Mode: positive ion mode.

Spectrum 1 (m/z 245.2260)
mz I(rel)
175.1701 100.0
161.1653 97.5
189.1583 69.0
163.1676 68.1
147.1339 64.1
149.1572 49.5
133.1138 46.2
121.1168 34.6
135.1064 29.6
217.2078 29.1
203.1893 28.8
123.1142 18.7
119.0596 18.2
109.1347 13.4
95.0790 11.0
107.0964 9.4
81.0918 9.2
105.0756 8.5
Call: Best ion formula, uncertain: C18H29+. May be an in-source fragment. Some main peaks are unassigned, so the spectrum may be mixed. Retention 8.3 min.

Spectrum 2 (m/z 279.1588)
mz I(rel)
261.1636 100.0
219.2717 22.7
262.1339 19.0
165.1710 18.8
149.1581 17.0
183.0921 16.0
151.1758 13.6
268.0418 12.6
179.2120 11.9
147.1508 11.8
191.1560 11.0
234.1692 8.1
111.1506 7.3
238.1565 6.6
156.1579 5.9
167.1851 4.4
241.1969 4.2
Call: Best ion formula, uncertain: C16H23O4+. A better scan would help confirm this. Some main peaks are unassigned, so the spectrum may be mixed. Retention 8.4 min.

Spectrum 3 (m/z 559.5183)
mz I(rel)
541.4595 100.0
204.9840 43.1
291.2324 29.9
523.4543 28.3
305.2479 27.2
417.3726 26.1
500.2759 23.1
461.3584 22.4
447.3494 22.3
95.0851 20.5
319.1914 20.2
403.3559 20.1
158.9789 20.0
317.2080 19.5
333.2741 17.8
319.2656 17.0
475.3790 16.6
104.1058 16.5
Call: Best ion formula, uncertain: C36H67N2O2+. A better scan would help confirm this. Retention 8.5 min.

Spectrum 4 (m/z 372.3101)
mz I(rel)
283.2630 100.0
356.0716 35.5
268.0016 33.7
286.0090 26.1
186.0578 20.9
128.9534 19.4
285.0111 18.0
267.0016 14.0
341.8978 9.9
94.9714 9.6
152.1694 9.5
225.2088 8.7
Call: The ion is C21H42NO4+. A better scan would help confirm this. Retention 8.5 min.

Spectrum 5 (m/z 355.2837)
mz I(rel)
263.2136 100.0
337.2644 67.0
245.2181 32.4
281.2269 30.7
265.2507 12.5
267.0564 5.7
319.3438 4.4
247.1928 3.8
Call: The ion is C21H39O4+. A better scan would help confirm this. Some main peaks are unassigned, so the spectrum may be mixed. Retention 8.5 min.

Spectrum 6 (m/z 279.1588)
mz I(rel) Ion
149.0232 100.0 C8H5O3+ (C8H18O lost)
Call: Ion C16H23O4+, likely [M+H]+ of C16H22O4; structure open. Likely class: Benzene and substituted derivatives. Retention 8.6 min.
Structure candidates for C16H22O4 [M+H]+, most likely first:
  Dibutyl phthalate, CCCCOC(=O)c1ccccc1C(=O)OCCCC 30%
  Diisobutyl phthalate, CC(C)COC(=O)c1ccccc1C(=O)OCC(C)C 7%
  MEHP, CCCCC(CC)COC(=O)c1ccccc1C(=O)O 5%
  something else 58%

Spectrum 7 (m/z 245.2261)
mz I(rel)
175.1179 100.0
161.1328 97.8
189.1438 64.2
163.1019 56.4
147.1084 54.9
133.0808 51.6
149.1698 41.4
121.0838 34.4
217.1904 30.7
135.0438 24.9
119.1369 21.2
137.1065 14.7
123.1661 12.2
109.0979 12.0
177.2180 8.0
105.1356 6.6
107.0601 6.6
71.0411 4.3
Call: Best ion formula, uncertain: C18H29+. May be an in-source fragment. Some main peaks are unassigned, so the spectrum may be mixed. Retention 8.7 min.

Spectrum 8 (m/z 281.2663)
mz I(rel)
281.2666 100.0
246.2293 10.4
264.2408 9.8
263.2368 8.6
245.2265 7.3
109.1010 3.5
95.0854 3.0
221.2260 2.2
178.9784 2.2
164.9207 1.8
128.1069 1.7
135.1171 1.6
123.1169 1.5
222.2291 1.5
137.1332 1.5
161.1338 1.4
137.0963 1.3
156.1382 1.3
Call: The ion is C18H34NO+. The selected precursor is its M+1 isotope peak. Retention 8.8 min.

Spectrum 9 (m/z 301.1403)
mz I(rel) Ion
301.1415 100.0 C16H22NaO4+ (precursor)
245.0780 1.2 C12H14NaO4+ (C4H8 lost)
106.0645 0.6
Call: Ion C16H22NaO4+, likely [M+Na]+ of C16H22O4; structure open. Likely class: Benzene and substituted derivatives. This ion alone may not settle the call. Retention 8.9 min.

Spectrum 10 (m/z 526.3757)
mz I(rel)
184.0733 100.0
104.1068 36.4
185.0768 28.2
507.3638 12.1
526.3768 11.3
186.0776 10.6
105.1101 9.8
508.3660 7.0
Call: Best ion formula, uncertain: C26H55NO7P+. The selected precursor is its M+2 isotope peak. Retention 9.0 min.

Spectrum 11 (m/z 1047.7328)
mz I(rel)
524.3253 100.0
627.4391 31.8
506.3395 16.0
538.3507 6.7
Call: Best ion formula, uncertain: C52H109N2O14P2+. Some main peaks are unassigned, so the spectrum may be mixed. Retention 9.0 min.

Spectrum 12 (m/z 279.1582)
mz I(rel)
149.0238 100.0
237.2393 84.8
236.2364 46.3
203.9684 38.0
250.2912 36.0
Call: Ion C16H23O4+, likely [M+H]+ of C16H22O4; structure open. Retention 9.1 min.

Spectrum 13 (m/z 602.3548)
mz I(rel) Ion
602.3563 100.0 C34H49N3NaO5+ (precursor)
166.0223 21.1 C4H5N3NaO3+
384.1895 19.6 C19H27N3NaO4+
219.1744 14.0 C15H23O+ (piece *Cc1cc(C(C)(C)C)c(O)c(C(C)(C)C)c1)
241.1564 2.3 C15H22NaO+
346.1594 2.2
Call: [M+Na]+ of C34H49N3O5, probably Cn1c(=O)n(Cc2cc(C(C)(C)C)c(O)c(C(C)(C)C)c2)c(=O)n(Cc2cc(C(C)(C)C)c(O)c(C(C)(C)C)c2)c1=O. Likely class: Benzene and substituted derivatives. Retention 9.2 min.
Structure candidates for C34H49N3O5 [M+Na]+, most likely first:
  Cn1c(=O)n(Cc2cc(C(C)(C)C)c(O)c(C(C)(C)C)c2)c(=O)n(Cc2cc(C(C)(C)C)c(O)c(C(C)(C)C)c2)c1=O 77%
  something else 23%

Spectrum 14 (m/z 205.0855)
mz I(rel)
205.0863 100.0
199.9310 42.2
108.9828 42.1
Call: Best ion formula, uncertain: C12H13O3+. A better scan would help confirm this. Retention 9.2 min.

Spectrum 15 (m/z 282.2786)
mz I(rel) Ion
282.2795 100.0 C18H36NO+ (precursor)
247.2425 36.5 C18H31+ (H2O + NH3 lost)
265.2529 31.7 C18H33O+ (NH3 lost)
97.1010 12.5 C7H13+ (C11H23NO lost)
135.1171 11.4 C10H15+ (C8H21NO lost)
149.1327 10.5 C11H17+ (C7H19NO lost)
114.0914 10.0 C6H12NO+ (C12H24 lost)
111.1169 9.0 C8H15+ (C10H21NO lost)
128.1072 8.7 C7H14NO+ (C11H22 lost)
95.0854 8.0 C7H11+ (C11H25NO lost)
163.1484 7.3
121.1013 7.0 C9H13+ (C9H23NO lost)
109.1012 6.9 C8H13+ (C10H23NO lost)
142.1228 6.6 C8H16NO+ (C10H20 lost)
100.0756 6.2 C5H10NO+ (C13H26 lost)
156.1385 5.2 C9H18NO+ (C9H18 lost)
177.1641 5.0
125.0962 4.7 C8H13O+ (C10H23N lost)
Call: Tentatively the lipid FA 18:1 amide (C18H35NO, [M+H]+). Retention 9.3 min.

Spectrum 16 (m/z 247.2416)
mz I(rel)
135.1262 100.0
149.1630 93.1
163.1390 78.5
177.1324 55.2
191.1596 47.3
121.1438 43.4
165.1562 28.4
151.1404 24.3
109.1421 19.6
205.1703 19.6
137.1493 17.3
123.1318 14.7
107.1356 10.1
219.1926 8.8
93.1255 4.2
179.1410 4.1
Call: The ion is C18H31+. A better scan would help confirm this. Some main peaks are unassigned, so the spectrum may be mixed. Retention 9.4 min.

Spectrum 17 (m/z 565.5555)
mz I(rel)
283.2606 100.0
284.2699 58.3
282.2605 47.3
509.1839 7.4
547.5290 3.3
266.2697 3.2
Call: Best ion formula, uncertain: C36H71N2O2+. The selected precursor is its M+2 isotope peak. Retention 9.4 min.

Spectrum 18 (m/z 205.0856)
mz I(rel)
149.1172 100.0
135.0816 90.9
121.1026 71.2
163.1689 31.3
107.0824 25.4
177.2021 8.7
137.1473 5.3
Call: The ion is C12H13O3+. A better scan would help confirm this. Retention 9.5 min.

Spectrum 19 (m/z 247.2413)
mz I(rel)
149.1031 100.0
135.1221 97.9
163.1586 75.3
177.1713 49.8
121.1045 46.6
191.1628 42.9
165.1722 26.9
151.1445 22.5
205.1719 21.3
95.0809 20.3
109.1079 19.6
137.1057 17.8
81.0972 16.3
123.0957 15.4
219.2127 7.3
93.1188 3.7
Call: Best ion formula, uncertain: C18H31+. A better scan would help confirm this. Some main peaks are unassigned, so the spectrum may be mixed. Retention 9.5 min.

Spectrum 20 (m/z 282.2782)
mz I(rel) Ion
282.2792 100.0 C18H36NO+ (precursor)
247.2421 34.9 C18H31+ (H2O + NH3 lost)
265.2525 29.8 C18H33O+ (NH3 lost)
97.1009 12.1 C7H13+ (C11H23NO lost)
135.1169 11.5 C10H15+ (C8H21NO lost)
149.1325 10.0 C11H17+ (C7H19NO lost)
114.0912 9.1 C6H12NO+ (C12H24 lost)
111.1167 8.8 C8H15+ (C10H21NO lost)
128.1070 8.0 C7H14NO+ (C11H22 lost)
95.0852 7.4 C7H11+ (C11H25NO lost)
163.1481 6.8
109.1011 6.5 C8H13+ (C10H23NO lost)
121.1011 6.4 C9H13+ (C9H23NO lost)
142.1226 5.7 C8H16NO+ (C10H20 lost)
100.0755 5.5 C5H10NO+ (C13H26 lost)
139.1118 4.7 C9H15O+ (C9H21N lost)
156.1382 4.7 C9H18NO+ (C9H18 lost)
177.1639 4.7
Call: Tentatively the lipid FA 18:1 amide (C18H35NO, [M+H]+). Retention 9.6 min.

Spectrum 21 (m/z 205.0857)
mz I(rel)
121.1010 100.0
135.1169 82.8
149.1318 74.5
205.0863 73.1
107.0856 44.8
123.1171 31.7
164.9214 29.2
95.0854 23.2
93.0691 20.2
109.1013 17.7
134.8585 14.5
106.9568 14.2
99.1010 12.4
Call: The ion is C12H13O3+. Retention 9.7 min.

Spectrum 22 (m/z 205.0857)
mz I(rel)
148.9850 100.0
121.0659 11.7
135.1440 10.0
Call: The ion is C12H13O3+. A better scan would help confirm this. Some main peaks are unassigned, so the spectrum may be mixed. Retention 9.7 min.

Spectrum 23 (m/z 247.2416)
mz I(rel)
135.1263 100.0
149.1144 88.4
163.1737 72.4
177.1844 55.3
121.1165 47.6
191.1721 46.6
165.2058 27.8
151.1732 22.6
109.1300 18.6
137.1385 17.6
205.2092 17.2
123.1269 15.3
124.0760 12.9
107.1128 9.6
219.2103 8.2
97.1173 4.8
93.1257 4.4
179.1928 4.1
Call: The ion is C18H31+. A better scan would help confirm this. Some main peaks are unassigned, so the spectrum may be mixed. Retention 9.8 min.

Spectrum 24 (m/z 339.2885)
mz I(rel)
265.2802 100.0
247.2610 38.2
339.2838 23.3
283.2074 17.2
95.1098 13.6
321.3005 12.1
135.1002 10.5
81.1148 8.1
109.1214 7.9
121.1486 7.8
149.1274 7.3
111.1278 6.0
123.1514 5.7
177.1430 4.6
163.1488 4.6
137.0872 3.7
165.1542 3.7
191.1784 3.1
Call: The ion is C21H39O3+. A better scan would help confirm this. Some main peaks are unassigned, so the spectrum may be mixed. Retention 9.9 min.

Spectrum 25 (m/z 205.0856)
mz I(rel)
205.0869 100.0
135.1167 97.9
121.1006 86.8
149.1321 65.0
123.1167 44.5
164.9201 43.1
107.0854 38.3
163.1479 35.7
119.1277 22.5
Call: The ion is C12H13O3+. A better scan would help confirm this. Retention 9.9 min.

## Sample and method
Source: Homo sapiens
Preparation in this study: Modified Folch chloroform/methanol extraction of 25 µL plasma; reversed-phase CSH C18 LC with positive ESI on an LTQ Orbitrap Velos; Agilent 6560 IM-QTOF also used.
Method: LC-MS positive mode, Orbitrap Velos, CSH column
Material: plasma
Extract: modified Folch chloroform/methanol
Dataset: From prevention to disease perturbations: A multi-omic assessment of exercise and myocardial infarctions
